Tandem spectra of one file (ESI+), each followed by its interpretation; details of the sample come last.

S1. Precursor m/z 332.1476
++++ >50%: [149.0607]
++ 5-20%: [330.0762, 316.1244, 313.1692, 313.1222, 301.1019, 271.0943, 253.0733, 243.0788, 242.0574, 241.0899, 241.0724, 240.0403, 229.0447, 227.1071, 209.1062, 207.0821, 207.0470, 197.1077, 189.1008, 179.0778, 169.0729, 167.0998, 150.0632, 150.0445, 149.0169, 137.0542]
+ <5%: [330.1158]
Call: Best ion formula, uncertain: C18H22NO5+. Retention time: 168 s.
Annotated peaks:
  m/z 271.0943 C16H15O4+ (loss of C2H7NO)
  m/z 243.0788 C18H11O+ (loss of H11NO4)
  m/z 227.1071 C15H15O2+
  m/z 207.0821 C15H11O+
  m/z 149.0607 C9H9O2+

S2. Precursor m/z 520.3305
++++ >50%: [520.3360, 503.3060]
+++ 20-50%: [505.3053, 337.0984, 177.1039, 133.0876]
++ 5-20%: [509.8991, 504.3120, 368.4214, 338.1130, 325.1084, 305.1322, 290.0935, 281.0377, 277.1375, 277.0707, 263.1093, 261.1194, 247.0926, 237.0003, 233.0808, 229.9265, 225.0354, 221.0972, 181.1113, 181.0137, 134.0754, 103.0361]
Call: Best ion formula, uncertain: C22H50NO12+. A better scan would help confirm this. Retention time: 169 s.

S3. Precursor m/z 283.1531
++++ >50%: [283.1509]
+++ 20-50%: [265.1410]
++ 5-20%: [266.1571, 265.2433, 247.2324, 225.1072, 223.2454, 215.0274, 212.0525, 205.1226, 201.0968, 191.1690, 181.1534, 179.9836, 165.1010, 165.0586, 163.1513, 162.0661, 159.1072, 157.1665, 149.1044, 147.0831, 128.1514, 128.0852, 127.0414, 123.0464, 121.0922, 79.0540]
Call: Best ion formula, uncertain: C15H23O5+. Retention time: 169 s.

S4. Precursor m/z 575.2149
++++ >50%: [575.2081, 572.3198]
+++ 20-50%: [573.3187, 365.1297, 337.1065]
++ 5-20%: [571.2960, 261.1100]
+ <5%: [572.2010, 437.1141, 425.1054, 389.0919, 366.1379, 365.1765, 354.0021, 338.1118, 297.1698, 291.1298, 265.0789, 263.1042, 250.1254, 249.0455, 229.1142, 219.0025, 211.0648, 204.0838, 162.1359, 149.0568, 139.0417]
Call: Best ion formula, uncertain: C27H36NaO12+. A better scan would help confirm this. Retention time: 171 s.

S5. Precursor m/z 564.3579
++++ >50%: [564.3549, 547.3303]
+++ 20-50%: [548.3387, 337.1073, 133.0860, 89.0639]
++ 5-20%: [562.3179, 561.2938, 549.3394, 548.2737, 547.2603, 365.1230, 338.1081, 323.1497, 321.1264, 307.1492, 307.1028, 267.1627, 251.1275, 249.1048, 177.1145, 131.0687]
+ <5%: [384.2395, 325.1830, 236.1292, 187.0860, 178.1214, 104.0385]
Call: The ion is C24H54NO13+. A better scan would help confirm this. Retention time: 173 s.

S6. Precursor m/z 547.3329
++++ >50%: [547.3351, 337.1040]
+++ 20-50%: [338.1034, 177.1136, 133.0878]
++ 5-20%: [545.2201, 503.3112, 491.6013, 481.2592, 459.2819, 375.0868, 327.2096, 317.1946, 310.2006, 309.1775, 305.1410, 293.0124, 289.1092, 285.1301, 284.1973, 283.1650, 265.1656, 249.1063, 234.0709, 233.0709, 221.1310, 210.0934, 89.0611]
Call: The ion is C24H51O13+. A better scan would help confirm this. Retention time: 173 s.

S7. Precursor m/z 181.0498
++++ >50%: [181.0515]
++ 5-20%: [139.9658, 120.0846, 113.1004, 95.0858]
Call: Best ion formula, uncertain: C9H9O4+. A better scan would help confirm this. Retention time: 173 s.

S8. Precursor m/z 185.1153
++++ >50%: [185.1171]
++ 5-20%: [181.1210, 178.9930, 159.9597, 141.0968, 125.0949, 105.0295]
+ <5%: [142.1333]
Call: The ion is C10H17O3+. A better scan would help confirm this. Retention time: 175 s.

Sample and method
Source given for the study: environmental samples
Instrument: maXis
Treatment: cadaver decomposition
Material: soil swab near human cadaver
Setting: temperate forest facility
Method: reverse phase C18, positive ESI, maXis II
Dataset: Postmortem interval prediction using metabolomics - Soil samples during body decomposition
